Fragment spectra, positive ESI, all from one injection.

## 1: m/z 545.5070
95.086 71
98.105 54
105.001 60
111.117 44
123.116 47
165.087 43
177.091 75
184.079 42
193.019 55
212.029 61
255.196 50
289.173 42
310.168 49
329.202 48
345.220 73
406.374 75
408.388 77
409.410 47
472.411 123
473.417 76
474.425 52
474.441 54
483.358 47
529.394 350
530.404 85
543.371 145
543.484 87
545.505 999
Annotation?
Fragments with one fitting formula: 123.116 C9H15+, 111.117 C8H15+, 95.086 C7H11+. Observed at 8.0 min.

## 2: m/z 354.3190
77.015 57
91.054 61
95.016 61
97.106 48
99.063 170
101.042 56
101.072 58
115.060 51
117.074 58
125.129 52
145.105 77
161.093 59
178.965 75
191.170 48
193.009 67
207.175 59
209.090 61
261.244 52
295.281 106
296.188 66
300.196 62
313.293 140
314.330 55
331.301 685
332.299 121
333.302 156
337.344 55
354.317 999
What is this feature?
Fragments with one fitting formula: 101.072 C4H9N2O+, 91.054 C7H7+. Observed at 7.9 min.

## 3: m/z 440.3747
83.083 73
95.047 75
101.070 197
109.102 80 C8H13+
110.096 64 C7H12N+
123.079 100
151.148 161 C11H19+
177.128 104 C12H17O+
191.149 71
193.156 131
195.138 871 C12H19O2+
196.140 97
237.147 66 C14H21O3+
255.157 670
260.236 114
270.177 65
279.154 70
293.145 65
375.322 104
393.342 69
397.304 80
397.386 83
400.272 76
405.354 92
405.422 88
423.348 999 C26H47O4+
424.349 195
425.362 133
What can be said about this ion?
Ion formula probably C26H50NO4+. This scan alone may not settle the call. Observed at 8.4 min.

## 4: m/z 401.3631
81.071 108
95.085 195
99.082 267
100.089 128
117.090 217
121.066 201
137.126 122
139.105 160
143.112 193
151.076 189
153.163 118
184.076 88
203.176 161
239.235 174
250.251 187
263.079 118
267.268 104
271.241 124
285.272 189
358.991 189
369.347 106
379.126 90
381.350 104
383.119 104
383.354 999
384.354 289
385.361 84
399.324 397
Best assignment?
Ion C24H49O4+, likely [M+H]+ of C24H48O4; structure open. Observed at 8.3 min.

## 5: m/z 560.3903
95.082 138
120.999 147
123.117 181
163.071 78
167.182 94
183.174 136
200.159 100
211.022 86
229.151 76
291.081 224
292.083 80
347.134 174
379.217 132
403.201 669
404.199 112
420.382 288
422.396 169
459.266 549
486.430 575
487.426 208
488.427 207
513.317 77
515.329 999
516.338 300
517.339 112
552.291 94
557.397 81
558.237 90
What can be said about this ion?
Mass differences fit C2H7N to 515.329. Fragments with one fitting formula: 123.117 C9H15+. Observed at 8.0 min.

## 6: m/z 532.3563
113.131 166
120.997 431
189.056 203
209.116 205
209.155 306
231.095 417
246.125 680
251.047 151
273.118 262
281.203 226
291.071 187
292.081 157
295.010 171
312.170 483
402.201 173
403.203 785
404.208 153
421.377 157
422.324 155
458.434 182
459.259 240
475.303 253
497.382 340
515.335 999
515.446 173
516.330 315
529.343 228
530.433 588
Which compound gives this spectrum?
Ion formula probably C31H51NO4P+. Another ion of the same compound would help confirm this. Observed at 8.0 min.

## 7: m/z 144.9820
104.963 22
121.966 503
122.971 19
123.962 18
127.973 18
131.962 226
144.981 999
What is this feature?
Reads as inorganic or metal-containing ion. Observed at 8.4 min.

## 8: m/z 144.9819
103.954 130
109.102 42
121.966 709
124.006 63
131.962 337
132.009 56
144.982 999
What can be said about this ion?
Reads as inorganic or metal-containing ion. Observed at 8.4 min.

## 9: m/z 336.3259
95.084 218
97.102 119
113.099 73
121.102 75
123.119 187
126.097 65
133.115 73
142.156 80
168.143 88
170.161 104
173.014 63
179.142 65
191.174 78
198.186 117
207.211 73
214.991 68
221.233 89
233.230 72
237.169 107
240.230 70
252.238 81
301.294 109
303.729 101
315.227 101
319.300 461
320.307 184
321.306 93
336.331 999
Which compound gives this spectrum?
Mass differences fit NH3 to 319.300. Fragments with one fitting formula: 121.102 C9H13+, 97.102 C7H13+. Observed at 7.9 min.

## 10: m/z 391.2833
109.097 69
113.133 42 C8H17+
121.102 58 C9H13+
123.116 96 C9H15+
137.057 67
149.023 999 C8H5O3+
167.033 240 C8H7O4+
167.053 58
168.085 56
177.087 262
177.128 64 C12H17O+
178.143 94
184.067 50
193.194 53 C14H25+
207.098 117
225.062 97
283.152 139
292.203 51
307.160 45
315.293 57
324.293 49
349.263 41
355.338 111
372.334 44
373.311 58
374.259 57
389.135 58
389.348 48
Best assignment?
Ion C24H39O4+, likely [M+H]+ of C24H38O4; structure open. Class: Benzene and substituted derivatives. Observed at 8.2 min.

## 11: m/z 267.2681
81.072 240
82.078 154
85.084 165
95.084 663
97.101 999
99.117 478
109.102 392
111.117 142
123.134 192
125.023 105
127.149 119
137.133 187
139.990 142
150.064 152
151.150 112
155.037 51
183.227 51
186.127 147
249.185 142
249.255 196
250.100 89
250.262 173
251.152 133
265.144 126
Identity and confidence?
Ion C18H35O+, likely [M+H]+ of C18H34O; structure open. Observed at 8.1 min.

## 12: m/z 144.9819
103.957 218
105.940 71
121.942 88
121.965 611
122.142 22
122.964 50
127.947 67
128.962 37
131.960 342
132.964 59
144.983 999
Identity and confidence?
Reads as inorganic or metal-containing ion. Observed at 8.4 min.

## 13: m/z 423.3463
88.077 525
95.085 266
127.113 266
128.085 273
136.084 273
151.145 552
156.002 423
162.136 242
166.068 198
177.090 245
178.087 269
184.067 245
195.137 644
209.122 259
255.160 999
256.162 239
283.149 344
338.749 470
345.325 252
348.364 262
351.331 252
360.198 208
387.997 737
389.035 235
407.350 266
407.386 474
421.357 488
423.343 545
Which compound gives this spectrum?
Ion formula probably C26H47O4+. This scan alone may not settle the call. Much of the strong signal is not assigned to this ion. Observed at 8.4 min.

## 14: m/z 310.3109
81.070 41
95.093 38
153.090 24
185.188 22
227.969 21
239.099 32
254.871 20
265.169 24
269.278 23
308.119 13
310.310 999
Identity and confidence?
Ion formula probably C20H40NO+. Observed at 8.0 min.

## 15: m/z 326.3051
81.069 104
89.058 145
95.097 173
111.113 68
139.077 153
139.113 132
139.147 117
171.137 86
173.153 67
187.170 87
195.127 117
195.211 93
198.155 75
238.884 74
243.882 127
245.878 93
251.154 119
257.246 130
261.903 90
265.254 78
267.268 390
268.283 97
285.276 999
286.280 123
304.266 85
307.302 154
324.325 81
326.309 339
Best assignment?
The ion is C20H40NO2+. Observed at 8.1 min.

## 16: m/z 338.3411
95.085 27 C7H11+
100.075 29 C5H10NO+
115.075 34
133.105 24
139.152 19
153.049 24
154.173 30
163.074 19
167.150 24
170.161 38
181.145 18
184.178 21
249.184 18
256.263 573 C16H34NO+
257.268 97
293.258 22
295.228 26
297.284 41
320.313 20
334.013 18
336.227 21
338.342 999 precursor
Which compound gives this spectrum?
Ion formula probably C22H44NO+. Observed at 8.1 min.
Ranked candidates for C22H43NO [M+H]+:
  N-cyclohexylhexadecanamide, CCCCCCCCCCCCCCCC(=O)NC1CCCCC1 13%
  none of these 87%

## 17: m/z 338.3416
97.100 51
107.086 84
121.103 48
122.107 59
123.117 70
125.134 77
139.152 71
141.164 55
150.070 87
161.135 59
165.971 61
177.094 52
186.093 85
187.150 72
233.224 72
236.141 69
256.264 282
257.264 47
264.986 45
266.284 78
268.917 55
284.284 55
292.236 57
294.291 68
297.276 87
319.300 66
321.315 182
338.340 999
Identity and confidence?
Ion formula probably C22H44NO+. Observed at 8.2 min.

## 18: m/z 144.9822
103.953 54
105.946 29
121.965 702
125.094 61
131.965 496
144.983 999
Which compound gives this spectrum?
Reads as inorganic or metal-containing ion. Observed at 8.4 min.

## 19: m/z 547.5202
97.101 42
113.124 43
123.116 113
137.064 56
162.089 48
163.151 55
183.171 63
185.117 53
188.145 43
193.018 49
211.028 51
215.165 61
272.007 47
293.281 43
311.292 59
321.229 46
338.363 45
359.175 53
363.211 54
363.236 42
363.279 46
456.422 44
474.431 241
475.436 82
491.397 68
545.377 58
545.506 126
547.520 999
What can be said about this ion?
Ion formula probably C35H67N2O2+. This scan alone may not settle the call. Observed at 8.1 min.

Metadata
Sample origin: Homo sapiens
Acquired on: maXis
Study design: Saliva from children with severe dental caries and caries-free children was profiled by untargeted LC-MS/MS to check whether small-molecule profiles differ with oral health status. The results were compared with biosynthetic gene clusters predicted from oral metagenomes.
Clinical group: severe dental caries
Dentition stage: Mixed
Method: C18 reverse phase, ESI positive, maXis
Material: saliva
Extract: methanol-water (4:1)
Project: Children Saliva
